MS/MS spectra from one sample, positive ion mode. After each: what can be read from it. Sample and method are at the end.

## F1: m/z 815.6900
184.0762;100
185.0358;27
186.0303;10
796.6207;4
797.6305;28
Tentatively the lipid SM 42:2;O2 (C47H93N2O6P, [M+H]+). What was isolated is the M+2 isotope of that ion. It comes off at 1385 s.

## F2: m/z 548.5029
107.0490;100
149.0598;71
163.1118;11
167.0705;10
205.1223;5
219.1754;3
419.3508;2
[M+NH4]+ of C35H62O3; probably Irganox 1076, CCCCCCCCCCCCCCCCCCOC(=O)CCc1cc(C(C)(C)C)c(O)c(C(C)(C)C)c1 or a near isomer. Class: Fatty Acyls. It comes off at 1398 s.
Ranked candidates for C35H62O3 [M+NH4]+: Irganox 1076, CCCCCCCCCCCCCCCCCCOC(=O)CCc1cc(C(C)(C)C)c(O)c(C(C)(C)C)c1, p=0.82; other, p=0.18
Fragment ions: 107.0490 C7H7O+; 149.0598 C9H9O2+; 163.1118 C11H15O+; 167.0705 C9H11O3+; 205.1223 C13H17O2+

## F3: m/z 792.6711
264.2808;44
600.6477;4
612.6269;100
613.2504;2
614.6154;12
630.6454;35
Tentative composition C48H90NO7+. It comes off at 1404 s.

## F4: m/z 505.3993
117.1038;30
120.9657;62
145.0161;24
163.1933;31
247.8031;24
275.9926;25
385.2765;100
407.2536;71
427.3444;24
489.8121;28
Tentative composition C30H53N2O4+. A better scan would help confirm this. It comes off at 1380 s.

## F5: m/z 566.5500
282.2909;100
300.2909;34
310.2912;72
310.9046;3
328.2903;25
The ion is C36H72NO3+. A better scan would help confirm this. It comes off at 1403 s.

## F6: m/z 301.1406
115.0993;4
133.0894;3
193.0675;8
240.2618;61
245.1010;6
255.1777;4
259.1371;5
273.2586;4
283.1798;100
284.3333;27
Tentative composition C16H22NaO4+. A better scan would help confirm this. It comes off at 1402 s.

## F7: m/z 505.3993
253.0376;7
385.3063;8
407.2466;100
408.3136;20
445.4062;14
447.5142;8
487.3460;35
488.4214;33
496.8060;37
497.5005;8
Tentative composition C30H53N2O4+. A better scan would help confirm this. It comes off at 1381 s.

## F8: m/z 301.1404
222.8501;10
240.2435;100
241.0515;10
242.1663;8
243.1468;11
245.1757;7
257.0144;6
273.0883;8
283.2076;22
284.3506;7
The ion is C16H22NaO4+. This ion alone may not settle the call. It comes off at 1390 s.

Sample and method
Organism or sample type: Homo sapiens
Mass spectrometer: LTQ Velos ETD
Method: LC-MS/MS lipidomics, positive mode
Material: cerebrospinal fluid
Clinical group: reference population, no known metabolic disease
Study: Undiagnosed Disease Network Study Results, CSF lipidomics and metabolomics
